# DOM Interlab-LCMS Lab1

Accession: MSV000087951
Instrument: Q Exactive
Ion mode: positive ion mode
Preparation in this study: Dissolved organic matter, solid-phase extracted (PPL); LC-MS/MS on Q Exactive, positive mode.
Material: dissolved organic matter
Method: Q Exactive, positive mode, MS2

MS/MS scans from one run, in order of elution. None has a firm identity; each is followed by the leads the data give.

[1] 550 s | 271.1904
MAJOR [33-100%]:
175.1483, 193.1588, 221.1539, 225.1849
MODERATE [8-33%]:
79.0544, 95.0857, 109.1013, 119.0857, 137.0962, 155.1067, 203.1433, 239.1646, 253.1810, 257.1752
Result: A weak lead: FA 14:2;O2 methyl ester, C15H26O4, [M+H]+. (p = 0.52).
Peak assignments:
  79.0544: C6H7+
  95.0857: C7H11+
  109.1013: C8H13+
  119.0857: C9H11+
  137.0962: C9H13O+
  155.1067: C9H15O2+
  175.1483: C13H19+ loss of C2H8O4
  193.1588: C13H21O+ loss of C2H6O3
  203.1433: C14H19O+ loss of CH8O3
  221.1539: C14H21O2+ loss of CH6O2
  225.1849: C14H25O2+ loss of CH2O2
  239.1646: C14H23O3+ loss of CH4O
  253.1810: C15H25O3+ loss of H2O
  257.1752: C14H25O4+ loss of CH2

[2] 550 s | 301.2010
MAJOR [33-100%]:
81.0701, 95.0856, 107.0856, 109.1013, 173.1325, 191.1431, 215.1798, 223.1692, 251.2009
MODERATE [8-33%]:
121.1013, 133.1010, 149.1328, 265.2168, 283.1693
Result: Likely formula C16H28O5 ([M+H]+, ion C16H29O5+). (p = 0.88).
Peak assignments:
  81.0701: C6H9+
  95.0856: C7H11+
  107.0856: C8H11+
  109.1013: C8H13+
  133.1010: C10H13+
  149.1328: C11H17+
  173.1325: C13H17+
  191.1431: C13H19O+
  223.1692: C14H23O2+ loss of C2H6O3

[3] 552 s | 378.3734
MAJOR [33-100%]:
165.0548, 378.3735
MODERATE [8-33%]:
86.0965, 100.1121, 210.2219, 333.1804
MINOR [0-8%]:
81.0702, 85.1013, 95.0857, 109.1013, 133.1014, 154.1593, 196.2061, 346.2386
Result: Composition C25H48NO+; not identified further. A better scan would help confirm this.

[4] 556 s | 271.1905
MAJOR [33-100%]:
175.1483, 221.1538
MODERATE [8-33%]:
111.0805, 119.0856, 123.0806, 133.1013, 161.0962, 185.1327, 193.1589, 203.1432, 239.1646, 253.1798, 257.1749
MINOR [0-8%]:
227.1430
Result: A weak lead: FA 14:2;O2 methyl ester, C15H26O4, [M+H]+. (p = 0.52).
Peak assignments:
  111.0805: C7H11O+
  119.0856: C9H11+
  123.0806: C8H11O+
  133.1013: C10H13+
  175.1483: C13H19+ loss of C2H8O4
  185.1327: C14H17+ loss of CH10O4
  193.1589: C13H21O+ loss of C2H6O3
  203.1432: C14H19O+ loss of CH8O3
  221.1538: C14H21O2+ loss of CH6O2
  239.1646: C14H23O3+ loss of CH4O
  253.1798: C15H25O3+ loss of H2O
  257.1749: C14H25O4+ loss of CH2

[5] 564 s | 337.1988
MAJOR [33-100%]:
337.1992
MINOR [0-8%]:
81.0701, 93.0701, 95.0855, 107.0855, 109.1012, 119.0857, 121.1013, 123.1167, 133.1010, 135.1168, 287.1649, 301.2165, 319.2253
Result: Tentative composition C17H30NaO5+. (p = 0.61).
Peak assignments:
  81.0701: C6H9+
  93.0701: C7H9+
  95.0855: C7H11+
  107.0855: C8H11+
  109.1012: C8H13+
  119.0857: C9H11+
  123.1167: C9H15+
  133.1010: C10H13+
  135.1168: C10H15+
  337.1992: precursor

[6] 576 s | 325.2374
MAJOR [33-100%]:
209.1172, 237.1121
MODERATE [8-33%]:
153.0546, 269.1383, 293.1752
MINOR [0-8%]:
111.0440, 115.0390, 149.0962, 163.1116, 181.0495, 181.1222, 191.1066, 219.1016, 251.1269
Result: Likely formula C19H32O4 ([M+H]+, ion C19H33O4+). Much of the strong signal is not assigned to this ion.

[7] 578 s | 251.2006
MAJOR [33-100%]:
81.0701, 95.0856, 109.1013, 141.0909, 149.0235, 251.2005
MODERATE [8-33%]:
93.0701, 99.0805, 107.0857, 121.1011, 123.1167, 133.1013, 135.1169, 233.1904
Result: Composition C16H27O2+; not identified further. (p = 1.00).
Peak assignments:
  81.0701: C6H9+
  93.0701: C7H9+
  95.0856: C7H11+
  99.0805: C6H11O+
  107.0857: C8H11+
  109.1013: C8H13+
  123.1167: C9H15+
  133.1013: C10H13+
  135.1169: C10H15+
  141.0909: C8H13O2+
  233.1904: C16H25O+ loss of H2O
  251.2005: precursor

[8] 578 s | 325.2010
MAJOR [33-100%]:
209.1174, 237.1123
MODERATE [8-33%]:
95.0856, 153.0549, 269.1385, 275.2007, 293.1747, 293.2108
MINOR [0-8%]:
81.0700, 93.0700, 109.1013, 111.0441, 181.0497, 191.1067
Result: Likely formula C18H28O5 ([M+H]+, ion C18H29O5+). (p = 0.80).
Peak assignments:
  81.0700: C6H9+
  93.0700: C7H9+
  95.0856: C7H11+
  109.1013: C8H13+
  111.0441: C6H7O2+
  153.0549: C8H9O3+
  181.0497: C9H9O4+
  191.1067: C12H15O2+
  209.1174: C12H17O3+
  237.1123: C13H17O4+ loss of C5H12O
  269.1385: C14H21O5+ loss of C4H8
  293.1747: C17H25O4+ loss of CH4O

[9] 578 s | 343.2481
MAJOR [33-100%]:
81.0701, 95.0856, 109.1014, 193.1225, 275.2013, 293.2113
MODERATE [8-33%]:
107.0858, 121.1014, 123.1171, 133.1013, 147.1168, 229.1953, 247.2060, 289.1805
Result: Likely formula C19H34O5 ([M+H]+, ion C19H35O5+). (p = 0.82).
Peak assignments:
  81.0701: C6H9+
  95.0856: C7H11+
  107.0858: C8H11+
  109.1014: C8H13+
  123.1171: C9H15+
  133.1013: C10H13+
  147.1168: C11H15+
  229.1953: C17H25+
  247.2060: C17H27O+ loss of C2H8O4
  275.2013: C18H27O2+ loss of CH8O3
  293.2113: C18H29O3+ loss of CH6O2

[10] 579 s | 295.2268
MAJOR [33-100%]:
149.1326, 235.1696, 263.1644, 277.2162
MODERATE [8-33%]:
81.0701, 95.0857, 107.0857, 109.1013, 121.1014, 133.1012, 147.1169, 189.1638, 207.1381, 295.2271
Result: Composition C18H31O3+; not identified further. (p = 1.00).
Peak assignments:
  81.0701: C6H9+
  95.0857: C7H11+
  107.0857: C8H11+
  109.1013: C8H13+
  133.1012: C10H13+
  147.1169: C11H15+
  149.1326: C11H17+
  189.1638: C14H21+
  207.1381: C13H19O2+ loss of C5H12O
  235.1696: C15H23O2+ loss of C3H8O
  277.2162: C18H29O2+ loss of H2O
  295.2271: precursor

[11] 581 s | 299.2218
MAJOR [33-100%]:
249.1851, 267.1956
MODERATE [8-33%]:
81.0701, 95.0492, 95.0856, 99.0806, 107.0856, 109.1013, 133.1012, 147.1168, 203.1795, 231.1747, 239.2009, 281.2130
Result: Likely formula C17H30O4 ([M+H]+, ion C17H31O4+). (p = 0.97).
Peak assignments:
  81.0701: C6H9+
  95.0492: C6H7O+
  95.0856: C7H11+
  99.0806: C6H11O+
  107.0856: C8H11+
  109.1013: C8H13+
  133.1012: C10H13+
  147.1168: C11H15+
  203.1795: C15H23+ loss of C2H8O4
  231.1747: C16H23O+ loss of CH8O3
  239.2009: C15H27O2+ loss of C2H4O2
  249.1851: C16H25O2+ loss of CH6O2
  267.1956: C16H27O3+ loss of CH4O

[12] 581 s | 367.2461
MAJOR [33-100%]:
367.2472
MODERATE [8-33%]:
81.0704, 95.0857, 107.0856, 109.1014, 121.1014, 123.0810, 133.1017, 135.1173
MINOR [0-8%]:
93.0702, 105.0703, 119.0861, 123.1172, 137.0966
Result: Tentative composition C21H35O5+. (p = 0.76).
Peak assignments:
  81.0704: C6H9+
  93.0702: C7H9+
  95.0857: C7H11+
  105.0703: C8H9+
  107.0856: C8H11+
  109.1014: C8H13+
  119.0861: C9H11+
  123.0810: C8H11O+
  123.1172: C9H15+
  133.1017: C10H13+
  135.1173: C10H15+
  137.0966: C9H13O+
  367.2472: precursor

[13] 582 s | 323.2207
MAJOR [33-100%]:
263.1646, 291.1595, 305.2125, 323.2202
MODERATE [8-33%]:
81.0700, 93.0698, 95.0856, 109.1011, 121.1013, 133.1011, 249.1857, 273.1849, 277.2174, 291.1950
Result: Mass differences fit CH4O to 291.1950. Low-mass fragments fit 133.1011 C10H13+, 109.1011 C8H13+, 95.0856 C7H11+, 93.0698 C7H9+, 81.0700 C6H9+. Formula: undetermined. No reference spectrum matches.

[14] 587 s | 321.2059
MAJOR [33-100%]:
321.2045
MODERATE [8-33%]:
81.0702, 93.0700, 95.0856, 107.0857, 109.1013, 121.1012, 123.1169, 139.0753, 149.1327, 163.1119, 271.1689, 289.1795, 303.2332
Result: Composition C19H29O4+; not identified further. (p = 1.00).
Peak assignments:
  81.0702: C6H9+
  93.0700: C7H9+
  95.0856: C7H11+
  107.0857: C8H11+
  109.1013: C8H13+
  123.1169: C9H15+
  139.0753: C8H11O2+
  149.1327: C11H17+
  163.1119: C11H15O+
  271.1689: C18H23O2+ loss of CH6O2
  289.1795: C18H25O3+ loss of CH4O
  321.2045: precursor

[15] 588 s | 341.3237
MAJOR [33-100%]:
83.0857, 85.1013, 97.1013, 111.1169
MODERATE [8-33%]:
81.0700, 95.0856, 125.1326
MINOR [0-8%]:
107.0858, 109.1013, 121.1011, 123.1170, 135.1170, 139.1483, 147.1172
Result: Likely formula C22H44S ([M+H]+, ion C22H45S+). (p = 0.84).
Peak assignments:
  81.0700: C6H9+
  83.0857: C6H11+
  85.1013: C6H13+
  95.0856: C7H11+
  97.1013: C7H13+
  109.1013: C8H13+
  111.1169: C8H15+
  125.1326: C9H17+
  139.1483: C10H19+

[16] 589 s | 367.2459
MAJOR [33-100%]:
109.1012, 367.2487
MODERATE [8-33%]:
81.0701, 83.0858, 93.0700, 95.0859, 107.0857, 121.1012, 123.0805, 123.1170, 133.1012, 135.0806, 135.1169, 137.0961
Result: Low-mass fragments fit 137.0961 C9H13O+, 135.1169 C10H15+, 135.0806 C9H11O+, 133.1012 C10H13+, 123.1170 C9H15+, 123.0805 C8H11O+, 109.1012 C8H13+, 107.0857 C8H11+, 95.0859 C7H11+, 93.0700 C7H9+, 83.0858 C6H11+, 81.0701 C6H9+. Formula: undetermined. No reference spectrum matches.

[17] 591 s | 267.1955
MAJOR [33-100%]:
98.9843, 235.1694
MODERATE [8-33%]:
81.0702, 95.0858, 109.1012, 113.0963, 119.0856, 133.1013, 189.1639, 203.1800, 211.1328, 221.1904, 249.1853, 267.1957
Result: Composition C16H27O3+; not identified further. (p = 0.99).
Peak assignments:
  81.0702: C6H9+
  95.0858: C7H11+
  109.1012: C8H13+
  113.0963: C7H13O+
  119.0856: C9H11+
  133.1013: C10H13+
  189.1639: C14H21+ loss of C2H6O3
  203.1800: C15H23+ loss of CH2O2 + H2O
  211.1328: C12H19O3+ loss of C4H8
  221.1904: C15H25O+ loss of CH2O2
  235.1694: C15H23O2+ loss of CH4O
  249.1853: C16H25O2+ loss of H2O
  267.1957: precursor

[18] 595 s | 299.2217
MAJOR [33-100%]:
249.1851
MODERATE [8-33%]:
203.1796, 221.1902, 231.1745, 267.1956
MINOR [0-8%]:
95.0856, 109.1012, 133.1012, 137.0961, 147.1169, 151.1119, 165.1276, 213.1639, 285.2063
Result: A weak lead: FA 16:2;O2 methyl ester, C17H30O4, [M+H]+. (p = 0.55).
Peak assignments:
  95.0856: C7H11+
  109.1012: C8H13+
  133.1012: C10H13+
  137.0961: C9H13O+
  147.1169: C11H15+
  151.1119: C10H15O+
  165.1276: C11H17O+
  203.1796: C15H23+ loss of C2H8O4
  213.1639: C16H21+ loss of CH10O4
  221.1902: C15H25O+ loss of C2H6O3
  231.1745: C16H23O+ loss of CH8O3
  249.1851: C16H25O2+ loss of CH6O2
  267.1956: C16H27O3+ loss of CH4O
  285.2063: C16H29O4+ loss of CH2

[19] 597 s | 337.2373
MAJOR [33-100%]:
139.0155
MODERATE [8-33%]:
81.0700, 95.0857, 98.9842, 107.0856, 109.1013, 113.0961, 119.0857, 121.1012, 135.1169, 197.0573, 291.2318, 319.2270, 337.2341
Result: Composition C20H33O4+; not identified further. (p = 1.00).
Peak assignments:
  81.0700: C6H9+
  95.0857: C7H11+
  107.0856: C8H11+
  109.1013: C8H13+
  113.0961: C7H13O+
  119.0857: C9H11+
  135.1169: C10H15+
  291.2318: C19H31O2+ loss of CH2O2
  319.2270: C20H31O3+ loss of H2O
  337.2341: precursor

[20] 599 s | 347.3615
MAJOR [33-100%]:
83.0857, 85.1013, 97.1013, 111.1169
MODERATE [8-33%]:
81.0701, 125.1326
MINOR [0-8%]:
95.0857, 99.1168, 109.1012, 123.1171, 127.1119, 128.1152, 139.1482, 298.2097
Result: Low-mass fragments fit 125.1326 C9H17+, 111.1169 C8H15+, 97.1013 C7H13+, 95.0857 C7H11+, 85.1013 C6H13+, 83.0857 C6H11+, 81.0701 C6H9+. Formula: undetermined. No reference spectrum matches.

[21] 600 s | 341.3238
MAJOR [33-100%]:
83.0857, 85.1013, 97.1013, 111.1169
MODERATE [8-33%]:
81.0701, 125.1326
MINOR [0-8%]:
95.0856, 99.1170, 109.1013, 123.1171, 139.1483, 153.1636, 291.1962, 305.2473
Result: Likely formula C22H44S ([M+H]+, ion C22H45S+). (p = 0.84).
Peak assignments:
  81.0701: C6H9+
  83.0857: C6H11+
  85.1013: C6H13+
  95.0856: C7H11+
  97.1013: C7H13+
  111.1169: C8H15+
  125.1326: C9H17+
  139.1483: C10H19+

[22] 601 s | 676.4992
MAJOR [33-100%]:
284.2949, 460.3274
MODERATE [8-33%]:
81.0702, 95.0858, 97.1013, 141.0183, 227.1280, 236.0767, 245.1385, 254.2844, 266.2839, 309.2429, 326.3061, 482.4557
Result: Likely formula C36H69NO10 ([M+H]+, ion C36H70NO10+). (p = 0.73).
Peak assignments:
  81.0702: C6H9+
  95.0858: C7H11+
  97.1013: C7H13+
  141.0183: C6H5O4+
  227.1280: C12H19O4+
  236.0767: C8H14NO7+
  245.1385: C12H21O5+
  254.2844: C17H36N+
  266.2839: C18H36N+
  284.2949: C18H38NO+
  309.2429: C19H33O3+
  326.3061: C20H40NO2+
  460.3274: C24H46NO7+

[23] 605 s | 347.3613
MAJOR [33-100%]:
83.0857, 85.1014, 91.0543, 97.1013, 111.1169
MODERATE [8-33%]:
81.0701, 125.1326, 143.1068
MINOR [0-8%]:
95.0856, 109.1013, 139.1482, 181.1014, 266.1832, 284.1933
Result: Low-mass fragments fit 143.1068 C8H15O2+, 139.1482 C10H19+, 125.1326 C9H17+, 111.1169 C8H15+, 97.1013 C7H13+, 95.0856 C7H11+, 91.0543 C7H7+, 85.1014 C6H13+, 83.0857 C6H11+, 81.0701 C6H9+. Formula: undetermined. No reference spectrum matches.

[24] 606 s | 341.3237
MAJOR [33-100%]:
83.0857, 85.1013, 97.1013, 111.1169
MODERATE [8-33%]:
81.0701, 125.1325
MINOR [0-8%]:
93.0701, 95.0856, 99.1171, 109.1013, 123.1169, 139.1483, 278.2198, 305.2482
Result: Likely formula C22H44S ([M+H]+, ion C22H45S+). (p = 0.84).
Peak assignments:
  81.0701: C6H9+
  83.0857: C6H11+
  85.1013: C6H13+
  95.0856: C7H11+
  97.1013: C7H13+
  111.1169: C8H15+
  125.1325: C9H17+
  139.1483: C10H19+

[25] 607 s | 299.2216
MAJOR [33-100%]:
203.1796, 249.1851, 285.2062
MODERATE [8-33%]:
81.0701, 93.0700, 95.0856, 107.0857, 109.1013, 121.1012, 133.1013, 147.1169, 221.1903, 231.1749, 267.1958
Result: A weak lead: FA 16:2;O2 methyl ester, C17H30O4, [M+H]+. (p = 0.54).
Peak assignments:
  81.0701: C6H9+
  93.0700: C7H9+
  95.0856: C7H11+
  107.0857: C8H11+
  109.1013: C8H13+
  133.1013: C10H13+
  147.1169: C11H15+
  203.1796: C15H23+ loss of C2H8O4
  221.1903: C15H25O+ loss of C2H6O3
  231.1749: C16H23O+ loss of CH8O3
  249.1851: C16H25O2+ loss of CH6O2
  267.1958: C16H27O3+ loss of CH4O
  285.2062: C16H29O4+ loss of CH2

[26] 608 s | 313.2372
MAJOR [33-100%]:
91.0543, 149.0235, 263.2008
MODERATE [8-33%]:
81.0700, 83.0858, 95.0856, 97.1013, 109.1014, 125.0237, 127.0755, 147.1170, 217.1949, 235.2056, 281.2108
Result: A weak lead: FA 17:2;O2 methyl ester, C18H32O4, [M+H]+. (p = 0.52).
Peak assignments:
  81.0700: C6H9+
  83.0858: C6H11+
  91.0543: C7H7+
  95.0856: C7H11+
  97.1013: C7H13+
  109.1014: C8H13+
  125.0237: C6H5O3+
  127.0755: C7H11O2+
  147.1170: C11H15+
  217.1949: C16H25+ loss of C2H8O4
  235.2056: C16H27O+ loss of C2H6O3
  263.2008: C17H27O2+ loss of CH6O2
  281.2108: C17H29O3+ loss of CH4O

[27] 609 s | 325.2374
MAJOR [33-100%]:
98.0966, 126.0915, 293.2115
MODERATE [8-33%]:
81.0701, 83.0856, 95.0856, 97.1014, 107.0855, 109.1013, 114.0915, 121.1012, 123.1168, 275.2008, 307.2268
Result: Composition C19H33O4+; not identified further. (p = 1.00).
Peak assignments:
  81.0701: C6H9+
  83.0856: C6H11+
  95.0856: C7H11+
  97.1014: C7H13+
  107.0855: C8H11+
  109.1013: C8H13+
  123.1168: C9H15+
  275.2008: C18H27O2+ loss of CH6O2
  293.2115: C18H29O3+ loss of CH4O
  307.2268: C19H31O3+ loss of H2O

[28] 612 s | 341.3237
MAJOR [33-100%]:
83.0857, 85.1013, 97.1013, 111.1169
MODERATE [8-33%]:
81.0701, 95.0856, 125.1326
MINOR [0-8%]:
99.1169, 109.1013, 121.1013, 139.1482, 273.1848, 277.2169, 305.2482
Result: Likely formula C22H44S ([M+H]+, ion C22H45S+). (p = 0.84).
Peak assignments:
  81.0701: C6H9+
  83.0857: C6H11+
  85.1013: C6H13+
  95.0856: C7H11+
  97.1013: C7H13+
  109.1013: C8H13+
  111.1169: C8H15+
  125.1326: C9H17+
  139.1482: C10H19+

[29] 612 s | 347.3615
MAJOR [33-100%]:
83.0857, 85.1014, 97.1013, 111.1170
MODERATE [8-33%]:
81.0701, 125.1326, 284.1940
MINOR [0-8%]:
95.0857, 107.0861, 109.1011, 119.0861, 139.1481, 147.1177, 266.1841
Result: Low-mass fragments fit 125.1326 C9H17+, 111.1170 C8H15+, 109.1011 C8H13+, 97.1013 C7H13+, 95.0857 C7H11+, 85.1014 C6H13+, 83.0857 C6H11+, 81.0701 C6H9+. Formula: undetermined. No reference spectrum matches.
